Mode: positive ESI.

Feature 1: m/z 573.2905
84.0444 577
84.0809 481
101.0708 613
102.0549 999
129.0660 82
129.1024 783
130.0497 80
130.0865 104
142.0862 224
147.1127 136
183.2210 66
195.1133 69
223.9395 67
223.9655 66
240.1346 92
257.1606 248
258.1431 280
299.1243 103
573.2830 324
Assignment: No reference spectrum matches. No formula scored well. Low-mass fragments fit 147.1127 C6H15N2O2+, 142.0862 C7H12NO2+, 130.0865 C6H12NO2+, 130.0497 C5H8NO3+, 129.1024 C6H13N2O+, 129.0660 C5H9N2O2+, 102.0549 C4H8NO2+, 101.0708 C4H9N2O+, 84.0809 C5H10N+, 84.0444 C4H6NO+. Possible markers: 84.0809 (lysine or pipecolate immonium), 84.0444 (glutamate or glutamine fragment). It comes off at 1.6 min.

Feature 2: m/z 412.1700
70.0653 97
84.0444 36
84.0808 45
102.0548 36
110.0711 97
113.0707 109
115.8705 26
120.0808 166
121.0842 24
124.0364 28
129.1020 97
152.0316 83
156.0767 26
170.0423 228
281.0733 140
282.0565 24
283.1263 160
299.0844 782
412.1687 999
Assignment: Ion C16H27N3NaO8+, likely [M+Na]+ of C16H27N3O8; structure open. It comes off at 1.6 min.
Fragment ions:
- 70.0653 = C4H8N+
- 84.0444 = C4H6NO+
- 84.0808 = C5H10N+
- 102.0548 = C4H8NO2+
- 110.0711 = C5H8N3+
- 113.0707 = C5H9N2O+
- 120.0808 = C8H10N+
- 129.1020 = C6H13N2O+
- 152.0316 = C5H7NNaO3+
- 170.0423 = C5H9NNaO4+
- 281.0733 = C10H14N2NaO6+ loss of C6H13NO2
- 283.1263 = C11H20N2NaO5+ loss of C5H7NO3
- 299.0844 = C10H16N2NaO7+ loss of C6H11NO
- 412.1687 = C16H27N3NaO8+ precursor

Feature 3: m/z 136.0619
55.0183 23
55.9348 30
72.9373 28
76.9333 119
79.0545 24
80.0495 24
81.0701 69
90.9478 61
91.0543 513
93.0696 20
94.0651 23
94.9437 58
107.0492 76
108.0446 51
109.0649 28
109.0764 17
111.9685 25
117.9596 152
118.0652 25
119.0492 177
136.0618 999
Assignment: The ion is C5H6N5+. It comes off at 1.6 min.

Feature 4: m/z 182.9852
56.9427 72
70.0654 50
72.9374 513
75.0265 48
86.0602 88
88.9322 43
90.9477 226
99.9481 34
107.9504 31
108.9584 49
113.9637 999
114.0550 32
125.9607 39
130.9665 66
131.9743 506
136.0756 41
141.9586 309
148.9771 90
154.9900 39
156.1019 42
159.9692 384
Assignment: Likely inorganic or metal-containing ion. It comes off at 1.7 min.

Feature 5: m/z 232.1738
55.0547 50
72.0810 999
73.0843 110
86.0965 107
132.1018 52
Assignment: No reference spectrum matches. Formula candidates: C12H26NOS+, score 0.26. Low-mass fragments fit 86.0965 C5H12N+, 72.0810 C4H10N+. It comes off at 1.7 min.

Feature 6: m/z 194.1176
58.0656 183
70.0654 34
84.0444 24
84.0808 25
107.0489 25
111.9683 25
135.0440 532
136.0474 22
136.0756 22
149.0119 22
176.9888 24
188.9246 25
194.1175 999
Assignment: Ion C11H16NO2+, likely [M]+ of C11H16NO2; structure open. It comes off at 1.7 min.
Fragment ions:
- 58.0656 = C3H8N+ loss of C8H8O2
- 70.0654 = C4H8N+ loss of C7H8O2
- 84.0444 = C4H6NO+ loss of C7H10O
- 84.0808 = C5H10N+ loss of C6H6O2
- 107.0489 = C7H7O+ loss of C4H9NO
- 135.0440 = C8H7O2+ loss of C3H9N
- 136.0756 = C8H10NO+ loss of C3H6O
- 194.1175 = C11H16NO2+ precursor
Chance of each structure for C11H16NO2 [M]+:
- (4-carboxyphenyl)methyl-trimethylazanium, C[N+](C)(C)Cc1ccc(C(=O)O)cc1: 57%
- (3-carboxyphenyl)methyl-trimethylazanium, C[N+](C)(C)Cc1cccc(C(=O)O)c1: 6%
- other: 37%

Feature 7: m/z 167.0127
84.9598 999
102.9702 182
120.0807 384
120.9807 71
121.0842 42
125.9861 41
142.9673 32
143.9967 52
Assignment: Reads as calcium adduct ion (CaC5H7N2O2+). It comes off at 1.7 min.

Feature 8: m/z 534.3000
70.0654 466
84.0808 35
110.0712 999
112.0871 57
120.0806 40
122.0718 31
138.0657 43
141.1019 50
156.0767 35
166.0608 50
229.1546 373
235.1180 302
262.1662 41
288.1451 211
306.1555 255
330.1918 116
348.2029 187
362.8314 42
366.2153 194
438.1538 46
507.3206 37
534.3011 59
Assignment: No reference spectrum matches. No formula scored well. Low-mass fragments fit 112.0871 C5H10N3+, 110.0712 C5H8N3+, 70.0654 C4H8N+. Possible markers: 110.0712 (histidine immonium), 70.0654 (proline immonium). It comes off at 1.7 min.

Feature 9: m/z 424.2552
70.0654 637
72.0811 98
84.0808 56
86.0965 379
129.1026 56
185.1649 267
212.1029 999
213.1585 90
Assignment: Best ion formula, uncertain: C20H34N5O5+. It comes off at 1.8 min.
Fragment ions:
- 70.0654 = C4H8N+
- 72.0811 = C4H10N+
- 84.0808 = C5H10N+
- 86.0965 = C5H12N+
- 129.1026 = C6H13N2O+
- 185.1649 = C10H21N2O+
- 212.1029 = C9H14N3O3+

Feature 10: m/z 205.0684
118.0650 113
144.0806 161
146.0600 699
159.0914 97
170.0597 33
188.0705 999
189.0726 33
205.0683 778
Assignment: Best ion formula, uncertain: C6H14NaO6+. Much of the strong signal is not assigned to this ion. It comes off at 1.8 min.

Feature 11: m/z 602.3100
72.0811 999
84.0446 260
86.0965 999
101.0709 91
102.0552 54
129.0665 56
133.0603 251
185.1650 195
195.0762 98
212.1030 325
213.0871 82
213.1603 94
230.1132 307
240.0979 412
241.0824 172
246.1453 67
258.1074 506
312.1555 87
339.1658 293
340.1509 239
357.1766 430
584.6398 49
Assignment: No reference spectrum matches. No formula scored well. Low-mass fragments fit 102.0552 C4H8NO2+, 101.0709 C4H9N2O+, 86.0965 C5H12N+, 84.0446 C4H6NO+, 72.0811 C4H10N+. Possible markers: 86.0965 (leucine or isoleucine immonium), 84.0446 (glutamate or glutamine fragment). It comes off at 1.8 min.

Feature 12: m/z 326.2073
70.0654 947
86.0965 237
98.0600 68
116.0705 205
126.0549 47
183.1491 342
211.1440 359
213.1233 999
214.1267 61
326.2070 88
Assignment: Tentatively Ile-Pro-Pro, CCC(C)C(N)C(=O)N1CCCC1C(=O)N1CCCC1C(=O)O or a related isomer (C16H27N3O4, [M+H]+). It comes off at 1.8 min.
Fragment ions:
- 70.0654 = C4H8N+
- 86.0965 = C5H12N+
- 98.0600 = C5H8NO+
- 116.0705 = C5H10NO2+
- 126.0549 = C6H8NO2+
- 183.1491 = C10H19N2O+ loss of C6H9NO3
- 211.1440 = C11H19N2O2+ loss of C5H9NO2
- 213.1233 = C10H17N2O3+ loss of C6H11NO
- 326.2070 = C16H28N3O4+ precursor
Chance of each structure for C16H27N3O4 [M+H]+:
- Ile-Pro-Pro, CCC(C)C(N)C(=O)N1CCCC1C(=O)N1CCCC1C(=O)O: 57%
- Leu-Pro-Pro, CC(C)CC(N)C(=O)N1CCCC1C(=O)N1CCCC1C(=O)O: 13%
- other: 30%

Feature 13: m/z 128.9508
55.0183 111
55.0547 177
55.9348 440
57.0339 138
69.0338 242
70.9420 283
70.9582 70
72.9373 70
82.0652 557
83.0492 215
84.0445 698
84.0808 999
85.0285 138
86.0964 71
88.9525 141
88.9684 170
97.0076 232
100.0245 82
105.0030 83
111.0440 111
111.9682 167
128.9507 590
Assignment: Likely inorganic or metal-containing ion. This scan alone may not settle the call. It comes off at 1.8 min.

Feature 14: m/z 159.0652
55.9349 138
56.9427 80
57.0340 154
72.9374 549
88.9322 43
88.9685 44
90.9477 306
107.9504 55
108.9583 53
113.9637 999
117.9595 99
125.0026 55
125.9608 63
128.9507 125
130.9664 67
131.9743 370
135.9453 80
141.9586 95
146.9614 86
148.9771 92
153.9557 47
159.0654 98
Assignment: Best ion formula, uncertain: C7H11O4+. The call may need more than this one scan. Much of the strong signal is not assigned to this ion. It comes off at 1.8 min.

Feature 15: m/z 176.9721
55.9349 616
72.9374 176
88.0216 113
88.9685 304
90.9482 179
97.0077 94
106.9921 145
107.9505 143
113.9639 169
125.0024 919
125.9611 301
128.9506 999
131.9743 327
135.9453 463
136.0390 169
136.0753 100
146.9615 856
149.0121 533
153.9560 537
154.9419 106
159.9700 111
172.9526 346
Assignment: Likely inorganic or metal-containing ion. It comes off at 1.9 min.

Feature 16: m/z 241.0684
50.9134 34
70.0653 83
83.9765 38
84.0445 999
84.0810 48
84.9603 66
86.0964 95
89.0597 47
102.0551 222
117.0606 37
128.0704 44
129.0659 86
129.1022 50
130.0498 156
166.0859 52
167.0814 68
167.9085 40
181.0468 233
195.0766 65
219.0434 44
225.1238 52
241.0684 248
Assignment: The ion is C9H14NaO6+. This scan alone may not settle the call. Much of the strong signal is not assigned to this ion. It comes off at 1.9 min.

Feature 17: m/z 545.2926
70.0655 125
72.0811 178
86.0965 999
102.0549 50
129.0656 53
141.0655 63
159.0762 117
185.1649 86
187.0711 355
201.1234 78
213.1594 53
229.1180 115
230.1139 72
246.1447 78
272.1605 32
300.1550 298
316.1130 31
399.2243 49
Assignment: Best ion formula, uncertain: C23H41N6O9+. The call may need more than this one scan. It comes off at 1.9 min.
Fragment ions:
- 70.0655 = C4H8N+
- 72.0811 = C4H10N+
- 86.0965 = C5H12N+
- 102.0549 = C4H8NO2+
- 129.0656 = C5H9N2O2+
- 141.0655 = C6H9N2O2+
- 159.0762 = C6H11N2O3+
- 185.1649 = C10H21N2O+
- 187.0711 = C7H11N2O4+
- 201.1234 = C9H17N2O3+
- 213.1594 = C11H21N2O2+
- 229.1180 = C10H17N2O4+
- 230.1139 = C9H16N3O4+
- 246.1447 = C10H20N3O4+
- 300.1550 = C13H22N3O5+
- 399.2243 = C18H31N4O6+ loss of C5H10N2O3

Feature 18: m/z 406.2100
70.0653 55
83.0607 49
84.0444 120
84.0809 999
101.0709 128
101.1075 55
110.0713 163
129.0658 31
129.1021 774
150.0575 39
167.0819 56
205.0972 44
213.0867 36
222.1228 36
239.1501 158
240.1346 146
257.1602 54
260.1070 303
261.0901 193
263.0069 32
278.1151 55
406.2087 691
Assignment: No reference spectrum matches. No formula scored well. Low-mass fragments fit 167.0819 C8H11N2O2+, 129.1021 C6H13N2O+, 110.0713 C5H8N3+, 101.1075 C5H13N2+, 101.0709 C4H9N2O+, 84.0809 C5H10N+, 84.0444 C4H6NO+, 70.0653 C4H8N+. Possible markers: 110.0713 (histidine immonium), 84.0809 (lysine or pipecolate immonium). It comes off at 1.9 min.

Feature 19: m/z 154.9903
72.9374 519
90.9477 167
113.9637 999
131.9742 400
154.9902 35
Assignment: Likely inorganic or metal-containing ion. It comes off at 1.9 min.

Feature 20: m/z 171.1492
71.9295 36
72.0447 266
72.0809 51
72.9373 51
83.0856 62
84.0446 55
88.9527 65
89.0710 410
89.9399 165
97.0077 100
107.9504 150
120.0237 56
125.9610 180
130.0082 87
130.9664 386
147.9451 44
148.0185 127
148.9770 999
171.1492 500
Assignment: Best ion formula, uncertain: C9H19N2O+. Much of the strong signal is not assigned to this ion. It comes off at 1.9 min.

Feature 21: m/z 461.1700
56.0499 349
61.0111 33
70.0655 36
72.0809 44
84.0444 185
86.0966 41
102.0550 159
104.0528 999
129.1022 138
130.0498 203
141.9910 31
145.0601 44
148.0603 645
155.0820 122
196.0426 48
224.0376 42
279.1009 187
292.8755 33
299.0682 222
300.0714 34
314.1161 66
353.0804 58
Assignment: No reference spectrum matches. Formula candidates: C18H29N4O8S+, score 0.10. Low-mass fragments fit 155.0820 C7H11N2O2+, 130.0498 C5H8NO3+, 129.1022 C6H13N2O+, 102.0550 C4H8NO2+, 84.0444 C4H6NO+, 56.0499 C3H6N+. Possible markers: 84.0444 (glutamate or glutamine fragment). It comes off at 1.9 min.

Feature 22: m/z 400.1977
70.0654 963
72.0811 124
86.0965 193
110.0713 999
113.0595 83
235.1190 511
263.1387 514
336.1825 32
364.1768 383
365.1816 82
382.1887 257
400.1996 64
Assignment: Tentatively NC(Cc1cnc[nH]1)C(=O)N1CCCC1C(=O)NC(Cc1ccccc1)C(=O)O or a related isomer (C20H25N5O4, [M+H]+). Likely class: Polypeptides. It comes off at 1.9 min.
Fragment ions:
- 70.0654 = C4H8N+
- 72.0811 = C4H10N+
- 86.0965 = C5H12N+
- 110.0713 = C5H8N3+
- 113.0595 = C6H9O2+
- 235.1190 = C11H15N4O2+ loss of C9H11NO2
- 263.1387 = C14H19N2O3+ loss of C6H7N3O
- 364.1768 = C20H22N5O2+ loss of 2 H2O
- 382.1887 = C20H24N5O3+ loss of H2O
- 400.1996 = C20H26N5O4+ precursor
Chance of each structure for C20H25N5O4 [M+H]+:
- NC(Cc1cnc[nH]1)C(=O)N1CCCC1C(=O)NC(Cc1ccccc1)C(=O)O: 59%
- other: 41%

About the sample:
Source given for the study: food fermentation metagenome
Acquired on: Q Exactive
Preparation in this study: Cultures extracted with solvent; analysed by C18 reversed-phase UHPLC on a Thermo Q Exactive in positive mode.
Method: C18 RP-UHPLC positive, Q Exactive
Title: cheese cultures - Jan 2018
